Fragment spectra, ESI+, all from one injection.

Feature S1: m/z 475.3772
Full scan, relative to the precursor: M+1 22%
**large (over 25%)** 57.0700 [C4H9+], 71.0854 [C5H11+], 85.1011 [C6H13+], 149.0230 [C8H5O3+]
**medium (5 to 25%)** 99.1166 [C7H15+], 300.9782, 301.0207, 475.3762 [precursor]
**small (up to 5%)** 113.1320 [C8H17+], 141.1636 [C10H21+]
ID: C30H51O4+; most likely C30H50O4 as [M+H]+. No structure assigned. Estimated probability 0.87. Observed at 8.3 min. Collision energy 32.
Chance of each structure for C30H50O4 [M+H]+: bis(9-methyldecyl) benzene-1,2-dicarboxylate, CC(C)CCCCCCCCOC(=O)c1ccccc1C(=O)OCCCCCCCCC(C)C: 0.15; Diundecyl phthalate, CCCCCCCCCCCOC(=O)c1ccccc1C(=O)OCCCCCCCCCCC: 0.07; bis(3,7,7-trimethyloctyl) benzene-1,2-dicarboxylate, CC(CCCC(C)(C)C)CCOC(=O)c1ccccc1C(=O)OCCC(C)CCCC(C)(C)C: 0.05; none of these: 0.73

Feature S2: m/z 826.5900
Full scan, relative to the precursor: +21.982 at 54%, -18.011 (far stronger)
**large (over 25%)** 184.0728 [C5H15NO4P+], 826.5963 [precursor]
**medium (5 to 25%)** 86.0963 [C5H12N+], 124.9995 [C2H6O4P+]
**small (up to 5%)** 60.0808 [C3H10N+]
ID: Likely the lipid PC 38:4;O (C46H84NO9P, [M+H]+). This scan alone may not settle the call. Estimated probability 0.81. Observed at 8.4 min. Collision energy 32.

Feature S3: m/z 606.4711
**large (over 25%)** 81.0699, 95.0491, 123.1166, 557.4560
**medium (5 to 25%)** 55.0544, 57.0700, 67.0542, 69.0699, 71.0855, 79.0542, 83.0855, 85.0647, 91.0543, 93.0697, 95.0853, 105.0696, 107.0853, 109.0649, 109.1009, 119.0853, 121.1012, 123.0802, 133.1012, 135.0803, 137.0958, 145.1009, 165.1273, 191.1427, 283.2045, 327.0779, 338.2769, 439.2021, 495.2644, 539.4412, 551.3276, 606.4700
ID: Candidate ion formulas, none certain: C36H64NO6+, score 0.50. Top candidate: [M+NH4]+ of C36H60O6. Assuming C36H64NO6+: fragments: 283.2045 C20H27O+, 191.1427 C13H19O+, 165.1273 C11H17O+, 145.1009 C11H13+, 137.0958 C9H13O+, 135.0803 C9H11O+, 133.1012 C10H13+, 119.0853 C9H11+, 109.1009 C8H13+, 109.0649 C7H9O+, 107.0853 C8H11+, 105.0696 C8H9+, 95.0853 C7H11+, 95.0491 C6H7O+, 93.0697 C7H9+, 91.0543 C7H7+, 85.0647 C5H9O+, 83.0855 C6H11+, 81.0699 C6H9+, 79.0542 C6H7+, 71.0855 C5H11+, 69.0699 C5H9+, 67.0542 C5H7+, 57.0700 C4H9+, 55.0544 C4H7+. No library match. The spectrum may be mixed. Observed at 8.4 min. Collision energy 32.

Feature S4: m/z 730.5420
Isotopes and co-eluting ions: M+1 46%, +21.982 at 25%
**large (over 25%)** 385.2733 [C25H37O3+]
**medium (5 to 25%)** 67.0542 [C5H7+], 79.0542 [C6H7+], 81.0698 [C6H9+], 91.0542 [C7H7+], 93.0697 [C7H9+], 95.0853 [C7H11+], 105.0698 [C8H9+], 107.0856 [C8H11+], 117.0695 [C9H9+], 119.0855 [C9H11+], 121.1012, 129.0694 [C10H9+], 131.0853 [C10H11+], 133.1009 [C10H13+], 145.1010 [C11H13+], 147.1169 [C11H15+], 159.1172 [C12H15+], 171.1172 [C13H15+], 173.1319 [C13H17+], 184.0728 [C9H12O4+•], 293.2254 [C22H29+], 300.9752, 311.2375 [C22H31O+]
**small (up to 5%)** 55.0544 [C4H7+], 109.1011 [C8H13+], 135.1169 [C10H15+], 143.0857 [C11H11+], 157.1010 [C12H13+], 169.1010 [C13H13+], 227.1795 [C17H23+], 730.5388 [precursor]
ID: C47H72NO5+; most likely C47H68O5 as [M+NH4]+. No structure assigned. Estimated probability 0.92. Observed at 8.4 min. Collision energy 32.

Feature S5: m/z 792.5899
**large (over 25%)** 184.0730 [C5H15NO4P+], 651.5264, 792.5855 [precursor]
**medium (5 to 25%)** 60.0809 [C3H10N+], 67.0542 [C5H7+], 69.0698 [C5H9+], 79.0542 [C6H7+], 81.0698 [C6H9+], 86.0963 [C5H12N+], 91.0541 [C7H7+], 124.9996 [C2H6O4P+], 185.0764, 650.5225
**small (up to 5%)** 93.0698 [C7H9+], 95.0854 [C7H11+], 649.5195
ID: Likely the lipid PC O-38:6 (C46H82NO7P, [M+H]+). Estimated probability 0.87. The spectrum may be mixed. Observed at 8.4 min. Collision energy 32.

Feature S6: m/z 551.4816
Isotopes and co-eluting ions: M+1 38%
**large (over 25%)** 267.2104 [C20H27+], 551.4841 [precursor]
**medium (5 to 25%)** 69.0698 [C5H9+], 95.0853 [C7H11+], 105.0698 [C8H9+], 119.0853 [C9H11+], 145.1010 [C11H13+], 157.1010 [C12H13+], 169.1008 [C13H13+], 171.1165 [C13H15+], 183.1165 [C14H15+], 185.1320 [C14H17+], 197.1320 [C15H17+], 211.1478 [C16H19+]
**small (up to 5%)** 81.0698 [C6H9+], 83.0855 [C6H11+], 93.0697 [C7H9+], 109.1010 [C8H13+], 123.1167, 159.1166 [C12H15+], 173.1320 [C13H17+], 268.2138
ID: Ion formula probably C38H63O2+. Estimated probability 0.55. Observed at 8.9 min. Collision energy 32.
Chance of each structure for C38H62O2 [M+H]+: CCCCCCCCCCCCCCCCCC(=O)OCC=C(C)C=CC=C(C)C=CC1=C(C)C=CCC1(C)C (in silico): 0.18; none of these: 0.82

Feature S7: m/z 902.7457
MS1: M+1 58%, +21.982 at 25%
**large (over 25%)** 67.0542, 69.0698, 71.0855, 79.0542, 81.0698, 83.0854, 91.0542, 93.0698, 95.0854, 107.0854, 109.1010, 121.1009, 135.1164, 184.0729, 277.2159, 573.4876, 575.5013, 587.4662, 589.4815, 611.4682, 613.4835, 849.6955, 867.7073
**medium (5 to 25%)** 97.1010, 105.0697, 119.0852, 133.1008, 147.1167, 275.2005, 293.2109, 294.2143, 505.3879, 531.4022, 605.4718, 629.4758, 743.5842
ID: Precursor loses H2O + NH3 to 867.7073. Fragments with one fitting formula: 147.1167 C11H15+, 135.1164 C10H15+, 133.1008 C10H13+, 119.0852 C9H11+, 109.1010 C8H13+, 107.0854 C8H11+, 105.0697 C8H9+, 97.1010 C7H13+, 95.0854 C7H11+, 93.0698 C7H9+, 91.0542 C7H7+, 83.0854 C6H11+, 81.0698 C6H9+, 79.0542 C6H7+, 71.0855 C5H11+, 69.0698 C5H9+, 67.0542 C5H7+. Possible markers: 91.0542 (benzyl or tropylium). No confident formula. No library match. Observed at 9.0 min. Collision energy 32.

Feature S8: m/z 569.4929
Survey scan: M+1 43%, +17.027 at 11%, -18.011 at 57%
**large (over 25%)** 95.0491 [C6H7O+], 267.2106 [C20H27+], 285.2211 [C20H29O+]
**medium (5 to 25%)** 55.0544 [C4H7+], 57.0700 [C4H9+], 67.0542 [C5H7+], 69.0698 [C5H9+], 81.0698 [C6H9+], 83.0854 [C6H11+], 93.0701 [C7H9+], 95.0855 [C7H11+], 105.0695 [C8H9+], 107.0855 [C8H11+], 109.0646 [C7H9O+], 109.1011 [C8H13+], 119.0854 [C9H11+], 121.1009, 123.1165, 131.0855 [C10H11+], 133.1010 [C10H13+], 145.1010 [C11H13+], 147.1169 [C11H15+], 157.1019 [C12H13+], 159.1162 [C12H15+], 171.1167 [C13H15+], 173.1320 [C13H17+], 175.1483 [C13H19+], 177.1634 [C13H21+], 183.1161 [C14H15+], 185.1318 [C14H17+], 189.1633 [C14H21+], 197.1322 [C15H17+], 211.1477 [C16H19+], 215.1792 [C16H23+], 268.2142, 551.4768
ID: Ion formula probably C38H65O3+. Estimated probability 0.86. Observed at 9.1 min. Collision energy 32.

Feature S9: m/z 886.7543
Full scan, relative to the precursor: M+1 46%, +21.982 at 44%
**large (over 25%)** 67.0542 [C5H7+], 81.0698 [C6H9+], 95.0854 [C7H11+], 597.4868 [C39H65O4+], 851.7133 [C55H95O6+ (loss of H2O + NH3)]
**medium (5 to 25%)** 69.0698 [C5H9+], 71.0854 [C5H11+], 79.0541 [C6H7+], 83.0854 [C6H11+], 91.0540 [C7H7+], 93.0698 [C7H9+], 97.1012 [C7H13+], 105.0696 [C8H9+], 107.0854 [C8H11+], 109.1010 [C8H13+], 119.0852 [C9H11+], 121.1009, 123.1166, 131.0851 [C10H11+], 133.1010 [C10H13+], 135.1165 [C10H15+], 145.1008 [C11H13+], 149.1322 [C11H17+], 243.2105 [C18H27+], 261.2212 [C18H29O+], 293.2111 [C18H29O3+], 571.4709 [C37H63O4+], 573.4868 [C37H65O4+], 575.5010 [C37H67O4+], 576.5075, 589.4819 [C37H65O5+], 599.5017 [C39H67O4+], 606.4803, 630.4833 [C39H66O6+•], 852.7161, 868.7083
ID: C55H100NO7+; most likely C55H96O7 as [M+NH4]+. No structure assigned. Estimated probability 0.87. Observed at 9.2 min. Collision energy 32.

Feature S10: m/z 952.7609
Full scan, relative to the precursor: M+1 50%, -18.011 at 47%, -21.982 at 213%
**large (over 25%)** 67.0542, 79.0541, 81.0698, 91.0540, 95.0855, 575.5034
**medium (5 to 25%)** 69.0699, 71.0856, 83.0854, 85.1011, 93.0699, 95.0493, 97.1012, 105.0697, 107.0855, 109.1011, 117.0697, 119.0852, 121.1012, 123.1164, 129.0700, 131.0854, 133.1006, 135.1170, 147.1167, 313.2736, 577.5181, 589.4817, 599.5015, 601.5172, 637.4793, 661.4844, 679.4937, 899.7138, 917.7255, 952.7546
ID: Precursor loses H2O + NH3 to 917.7255. Fragments with one fitting formula: 147.1167 C11H15+, 135.1170 C10H15+, 133.1006 C10H13+, 131.0854 C10H11+, 129.0700 C10H9+, 119.0852 C9H11+, 117.0697 C9H9+, 109.1011 C8H13+, 107.0855 C8H11+, 105.0697 C8H9+, 97.1012 C7H13+, 95.0855 C7H11+, 93.0699 C7H9+, 91.0540 C7H7+, 85.1011 C6H13+, 83.0854 C6H11+, 81.0698 C6H9+, 79.0541 C6H7+, 71.0856 C5H11+, 69.0699 C5H9+, 67.0542 C5H7+. Possible markers: 91.0540 (benzyl or tropylium). No confident formula. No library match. Observed at 9.2 min. Collision energy 32.

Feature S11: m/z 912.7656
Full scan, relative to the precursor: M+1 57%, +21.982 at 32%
**large (over 25%)** 67.0542 [C5H7+], 81.0698 [C6H9+], 95.0854 [C7H11+], 597.4875 [C39H65O4+], 877.7292 [C57H97O6+ (loss of H2O + NH3)]
**medium (5 to 25%)** 69.0698 [C5H9+], 71.0855 [C5H11+], 79.0542 [C6H7+], 83.0854 [C6H11+], 91.0541 [C7H7+], 93.0698 [C7H9+], 97.1011 [C7H13+], 105.0698 [C8H9+], 107.0852 [C8H11+], 109.1011 [C8H13+], 119.0855 [C9H11+], 121.1007, 123.1168, 131.0852 [C10H11+], 133.1008 [C10H13+], 135.1165 [C10H15+], 145.1007 [C11H13+], 147.1166 [C11H15+], 149.1325 [C11H17+], 159.1164 [C12H15+], 161.1324 [C12H17+], 243.2112 [C18H27+], 261.2212 [C18H29O+], 575.5023 [C37H67O4+], 595.4688 [C39H63O4+], 599.5020 [C39H67O4+], 878.7278 [C56H96NO6+ (loss of CH6O)]
**small (up to 5%)** 173.1321 [C13H17+], 301.0001, 337.2735 [C21H37O3+], 601.5151 [C39H69O4+]
ID: C57H102NO7+; most likely C57H98O7 as [M+NH4]+. No structure assigned. Estimated probability 0.92. Observed at 9.2 min. Collision energy 32.

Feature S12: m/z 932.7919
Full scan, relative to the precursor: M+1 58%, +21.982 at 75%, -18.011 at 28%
**large (over 25%)** 67.0541 [C5H7+], 81.0698 [C6H9+], 95.0854 [C7H11+], 277.2159 [C18H29O2+], 603.5346 [C39H71O4+], 615.4983 [C39H67O5+], 773.6290 [C48H85O7+], 897.7505 [C57H101O7+ (loss of H2O + NH3)]
**medium (5 to 25%)** 69.0698 [C5H9+], 71.0854 [C5H11+], 79.0541 [C6H7+], 83.0855 [C6H11+], 91.0541 [C7H7+], 93.0698 [C7H9+], 97.1010 [C7H13+], 99.0802 [C6H11O+], 105.0698 [C8H9+], 107.0854 [C8H11+], 109.1010 [C8H13+], 119.0853 [C9H11+], 121.1011, 123.1165, 133.1008 [C10H13+], 135.1166 [C10H15+], 147.1167 [C11H15+], 149.1325 [C11H17+], 151.1113 [C10H15O+], 184.0727, 265.2518 [C18H33O+], 339.2896 [C21H39O3+], 491.3721 [C30H51O5+], 613.4850, 616.4992, 617.5116 [C39H69O5+], 879.7422 [C57H99O6+ (loss of 2 H2O + NH3)], 932.7930 [precursor]
ID: Ion formula probably C57H106NO8+. Observed at 9.3 min. Collision energy 32.

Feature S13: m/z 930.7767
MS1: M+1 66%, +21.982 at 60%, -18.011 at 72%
**large (over 25%)** 67.0542 [C5H7+], 69.0698 [C5H9+], 79.0541 [C6H7+], 81.0698 [C6H9+], 83.0853 [C6H11+], 91.0541 [C7H7+], 93.0698 [C7H9+], 95.0854 [C7H11+], 97.1010 [C7H13+], 107.0854 [C8H11+], 109.1010 [C8H13+], 121.1010, 293.2106 [C18H29O3+], 599.5019 [C39H67O4+], 601.5178 [C39H69O4+], 603.5334 [C39H71O4+], 613.4830 [C39H65O5+], 615.4984 [C39H67O5+], 631.4926 [C39H67O6+], 879.7451, 895.7357 [C57H99O7+ (loss of H2O + NH3)]
**medium (5 to 25%)** 71.0854 [C5H11+], 105.0698 [C8H9+], 119.0854 [C9H11+], 123.1166, 131.0853 [C10H11+], 133.1008 [C10H13+], 135.1165 [C10H15+], 147.1166 [C11H15+], 149.1323 [C11H17+], 261.2212 [C18H29O+], 277.2159 [C18H29O2+], 575.5024 [C37H67O4+], 597.4869 [C39H65O4+], 877.7314 [C57H97O6+ (loss of 2 H2O + NH3)], 930.7685 [precursor]
ID: C57H104NO8+; most likely C57H100O8 as [M+NH4]+. No structure assigned. Estimated probability 0.84. Observed at 9.3 min. Collision energy 32.

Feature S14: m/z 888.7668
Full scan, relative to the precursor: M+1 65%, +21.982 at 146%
**large (over 25%)** 67.0542 [C5H7+], 81.0698 [C6H9+], 95.0854 [C7H11+], 261.2209 [C18H29O+], 573.4877 [C37H65O4+], 575.5027 [C37H67O4+], 597.4873, 853.7281 [C55H97O6+ (loss of H2O + NH3)]
**medium (5 to 25%)** 69.0698 [C5H9+], 71.0855 [C5H11+], 79.0541 [C6H7+], 83.0854 [C6H11+], 85.1011 [C6H13+], 91.0540 [C7H7+], 93.0698 [C7H9+], 97.1010 [C7H13+], 105.0699 [C8H9+], 107.0854 [C8H11+], 109.1010 [C8H13+], 119.0851 [C9H11+], 121.1010, 123.1165, 133.1008 [C10H13+], 135.1163 [C10H15+], 147.1165 [C11H15+], 149.1324 [C11H17+], 161.1322 [C12H17+], 163.1483 [C12H19+], 243.2108 [C18H27+], 313.2733 [C19H37O3+], 337.2737 [C21H37O3+], 571.4713 [C37H63O4+], 591.4954 [C37H67O5+], 599.5024 [C39H67O4+], 615.4980 [C39H67O5+], 854.7352 [C55H98O6+•]
ID: Ion formula probably C55H102NO7+. Observed at 9.3 min. Collision energy 32.

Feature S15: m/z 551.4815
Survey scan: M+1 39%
**large (over 25%)** 267.2104 [C20H27+], 551.4822 [precursor]
**medium (5 to 25%)** 69.0698 [C5H9+], 157.1009 [C12H13+], 169.1009 [C13H13+], 171.1164 [C13H15+], 183.1165 [C14H15+], 185.1320 [C14H17+], 197.1319 [C15H17+], 211.1478 [C16H19+]
**small (up to 5%)** 105.0698 [C8H9+], 119.0853 [C9H11+], 145.1010 [C11H13+], 173.1321 [C13H17+]
ID: Ion formula probably C38H63O2+. Estimated probability 0.55. Observed at 9.3 min. Collision energy 32.
Chance of each structure for C38H62O2 [M+H]+: CCCCCCCCCCCCCCCCCC(=O)OCC=C(C)C=CC=C(C)C=CC1=C(C)C=CCC1(C)C (in silico): 0.18; none of these: 0.82

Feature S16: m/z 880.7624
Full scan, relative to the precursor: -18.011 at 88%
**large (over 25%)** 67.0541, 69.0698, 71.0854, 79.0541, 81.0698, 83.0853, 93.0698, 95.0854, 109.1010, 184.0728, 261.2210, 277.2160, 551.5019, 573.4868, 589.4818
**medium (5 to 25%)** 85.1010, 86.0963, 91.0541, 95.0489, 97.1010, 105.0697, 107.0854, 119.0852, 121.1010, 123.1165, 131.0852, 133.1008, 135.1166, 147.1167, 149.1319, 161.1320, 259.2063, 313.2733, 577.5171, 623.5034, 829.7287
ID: Fragments with one fitting formula: 161.1320 C12H17+, 149.1319 C11H17+, 147.1167 C11H15+, 135.1166 C10H15+, 133.1008 C10H13+, 131.0852 C10H11+, 119.0852 C9H11+, 109.1010 C8H13+, 107.0854 C8H11+, 105.0697 C8H9+, 97.1010 C7H13+, 95.0854 C7H11+, 93.0698 C7H9+, 91.0541 C7H7+, 86.0963 C5H12N+, 85.1010 C6H13+, 83.0853 C6H11+, 81.0698 C6H9+, 79.0541 C6H7+, 71.0854 C5H11+, 69.0698 C5H9+, 67.0541 C5H7+. Possible markers: 91.0541 (benzyl or tropylium). No confident formula. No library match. Observed at 9.5 min. Collision energy 32.

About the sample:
Source: Mus musculus
Instrument: Thermo Q Exactive HF hybrid Orbitrap
Material: liver
Medium: standard chow diet
Project: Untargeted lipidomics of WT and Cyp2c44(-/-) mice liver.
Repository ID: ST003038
